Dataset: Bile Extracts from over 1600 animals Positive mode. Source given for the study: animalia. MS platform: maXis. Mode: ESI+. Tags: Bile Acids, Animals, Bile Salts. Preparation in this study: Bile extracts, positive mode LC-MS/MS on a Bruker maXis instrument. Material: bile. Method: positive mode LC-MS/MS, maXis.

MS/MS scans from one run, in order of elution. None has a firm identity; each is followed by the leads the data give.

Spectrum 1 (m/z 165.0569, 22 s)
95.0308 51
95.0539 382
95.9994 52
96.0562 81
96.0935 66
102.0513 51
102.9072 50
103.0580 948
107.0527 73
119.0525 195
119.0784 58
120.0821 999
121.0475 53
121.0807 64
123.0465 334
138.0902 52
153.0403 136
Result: Precursor loses C2H2O to 123.0465, CH2O2 to 119.0525.

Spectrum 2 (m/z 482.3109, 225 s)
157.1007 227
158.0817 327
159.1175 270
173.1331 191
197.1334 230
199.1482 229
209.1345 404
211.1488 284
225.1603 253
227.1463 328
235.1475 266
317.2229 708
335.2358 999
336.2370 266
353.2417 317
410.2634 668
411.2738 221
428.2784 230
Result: Likely formula C26H43NO7 ([M+H]+, ion C26H44NO7+). Confidence 0.95.
Structure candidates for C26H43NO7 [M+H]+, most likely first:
CC(CCC(=O)NCC(=O)O)C1CCC2C3C(O)CC4C(O)C(O)CCC4(C)C3CC(O)C12C: 6%
CC(CCC(=O)NCC(=O)O)C1CCC2C3C(O)C(O)C4CC(O)CCC4(C)C3CC(O)C12C (in silico): 5%
CC(CCC(=O)NCC(=O)O)C1CCC2C3C(O)CC4CC(O)CC(O)C4(C)C3CC(O)C12C (in silico): 3%
not listed: 86%
Assigned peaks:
428.2784 = C23H40O7+•
411.2738 = C23H39O6+ (loss of C3H5NO)
211.1488 = C16H19+
209.1345 = C16H17+
199.1482 = C15H19+
197.1334 = C15H17+
173.1331 = C13H17+
159.1175 = C12H15+
158.0817 = C7H12NO3+

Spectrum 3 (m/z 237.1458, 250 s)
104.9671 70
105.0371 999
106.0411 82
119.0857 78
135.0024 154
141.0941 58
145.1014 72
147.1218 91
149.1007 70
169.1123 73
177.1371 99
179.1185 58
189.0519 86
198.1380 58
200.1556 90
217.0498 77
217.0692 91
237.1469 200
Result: No confident match or formula.

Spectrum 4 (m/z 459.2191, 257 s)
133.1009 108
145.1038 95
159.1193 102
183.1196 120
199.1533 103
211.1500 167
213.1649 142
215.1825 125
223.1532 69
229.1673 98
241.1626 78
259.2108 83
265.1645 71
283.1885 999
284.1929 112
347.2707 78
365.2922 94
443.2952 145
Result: Precursor loses C6H8O6 to 283.1885.

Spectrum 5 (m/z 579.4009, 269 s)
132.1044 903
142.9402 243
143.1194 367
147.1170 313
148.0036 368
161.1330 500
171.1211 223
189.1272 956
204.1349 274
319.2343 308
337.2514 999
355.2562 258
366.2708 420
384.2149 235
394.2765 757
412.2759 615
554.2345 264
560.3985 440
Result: Small ions: 161.1330 C12H17+, 143.1194 C7H15N2O+.

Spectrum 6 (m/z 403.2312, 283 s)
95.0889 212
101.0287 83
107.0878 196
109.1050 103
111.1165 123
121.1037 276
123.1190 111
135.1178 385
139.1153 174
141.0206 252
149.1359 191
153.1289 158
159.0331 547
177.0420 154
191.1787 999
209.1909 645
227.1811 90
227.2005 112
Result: Precursor loses C6H8O6 to 227.2005. Small ions: 153.1289 C10H17O+, 135.1178 C10H15+, 111.1165 C8H15+.

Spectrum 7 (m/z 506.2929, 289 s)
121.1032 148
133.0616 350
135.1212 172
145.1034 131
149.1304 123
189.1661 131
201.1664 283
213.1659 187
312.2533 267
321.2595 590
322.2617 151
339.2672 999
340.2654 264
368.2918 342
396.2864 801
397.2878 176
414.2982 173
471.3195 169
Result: Unknown.

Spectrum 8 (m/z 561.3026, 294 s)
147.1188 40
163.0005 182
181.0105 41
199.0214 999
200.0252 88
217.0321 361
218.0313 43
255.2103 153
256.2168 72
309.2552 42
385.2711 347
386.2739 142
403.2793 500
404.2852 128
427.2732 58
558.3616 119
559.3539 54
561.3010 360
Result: Likely formula C29H46O9 ([M+Na]+, ion C29H46NaO9+). Confidence 0.75.
Assigned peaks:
561.3010 = C29H46NaO9+ precursor
427.2732 = C23H39O7+ (loss of C6H7NaO2)
385.2711 = C23H38NaO3+ (loss of C6H8O6)
217.0321 = C6H10NaO7+
199.0214 = C6H8NaO6+
181.0105 = C6H6NaO5+
163.0005 = C6H4NaO4+
147.1188 = C11H15+

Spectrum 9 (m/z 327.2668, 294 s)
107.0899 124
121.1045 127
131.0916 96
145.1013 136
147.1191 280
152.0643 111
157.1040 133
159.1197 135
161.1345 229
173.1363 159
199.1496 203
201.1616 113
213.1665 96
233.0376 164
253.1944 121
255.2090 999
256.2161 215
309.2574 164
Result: Precursor loses H2O to 309.2574. Small ions: 161.1345 C12H17+.

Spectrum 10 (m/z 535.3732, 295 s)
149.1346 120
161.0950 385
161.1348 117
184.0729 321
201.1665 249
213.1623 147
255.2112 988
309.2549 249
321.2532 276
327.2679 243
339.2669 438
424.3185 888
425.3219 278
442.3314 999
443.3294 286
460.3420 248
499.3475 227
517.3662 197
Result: Precursor loses H2O to 517.3662, C2H5NO2 to 460.3420. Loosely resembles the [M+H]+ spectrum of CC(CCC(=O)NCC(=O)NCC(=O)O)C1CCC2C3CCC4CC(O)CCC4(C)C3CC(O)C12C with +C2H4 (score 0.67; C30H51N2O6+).

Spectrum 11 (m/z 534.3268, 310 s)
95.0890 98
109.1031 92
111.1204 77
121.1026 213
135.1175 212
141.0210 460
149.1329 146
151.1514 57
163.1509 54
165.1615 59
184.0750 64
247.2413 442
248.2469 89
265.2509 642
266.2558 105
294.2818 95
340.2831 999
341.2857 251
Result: Ion formula probably C26H48NO10+.

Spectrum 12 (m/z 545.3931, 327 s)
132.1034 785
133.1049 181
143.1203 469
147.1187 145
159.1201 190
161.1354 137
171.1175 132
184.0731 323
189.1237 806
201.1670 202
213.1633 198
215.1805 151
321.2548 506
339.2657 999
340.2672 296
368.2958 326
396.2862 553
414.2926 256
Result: Small ions: 171.1175 C13H15+, 147.1187 C11H15+, 132.1034 C6H14NO2+.

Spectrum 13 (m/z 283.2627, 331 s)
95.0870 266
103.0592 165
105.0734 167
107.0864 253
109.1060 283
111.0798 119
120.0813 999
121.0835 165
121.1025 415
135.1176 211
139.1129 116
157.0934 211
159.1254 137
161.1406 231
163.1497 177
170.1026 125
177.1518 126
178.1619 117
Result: Small ions: 95.0870 C7H11+.

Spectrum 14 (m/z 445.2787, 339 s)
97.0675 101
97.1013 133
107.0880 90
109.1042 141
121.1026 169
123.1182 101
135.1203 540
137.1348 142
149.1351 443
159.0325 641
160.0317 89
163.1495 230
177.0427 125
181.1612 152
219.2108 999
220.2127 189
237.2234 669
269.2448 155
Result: The ion is C23H41O8+. Much of the strong signal is not assigned to this ion.

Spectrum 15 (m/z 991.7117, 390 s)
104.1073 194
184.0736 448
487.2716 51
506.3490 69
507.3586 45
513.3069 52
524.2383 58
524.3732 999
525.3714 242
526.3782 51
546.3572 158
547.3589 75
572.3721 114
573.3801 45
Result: Ion formula probably C56H100N2O10P+. Another ion of the same compound would help confirm this. Much of the strong signal is not assigned to this ion.

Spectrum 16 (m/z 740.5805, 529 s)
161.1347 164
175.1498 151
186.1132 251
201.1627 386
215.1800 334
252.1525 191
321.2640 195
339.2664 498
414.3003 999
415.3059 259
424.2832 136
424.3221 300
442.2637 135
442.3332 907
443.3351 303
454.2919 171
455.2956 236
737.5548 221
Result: Ion formula probably C46H78NO6+. Confidence 0.80.
Assigned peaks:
442.3332 = C28H44NO3+
442.2637 = C26H36NO5+
424.3221 = C28H42NO2+
424.2832 = C24H40O6+•
414.3003 = C26H40NO3+
321.2640 = C17H37O5+
252.1525 = C18H20O+•
215.1800 = C16H23+
186.1132 = C9H16NO3+
175.1498 = C13H19+
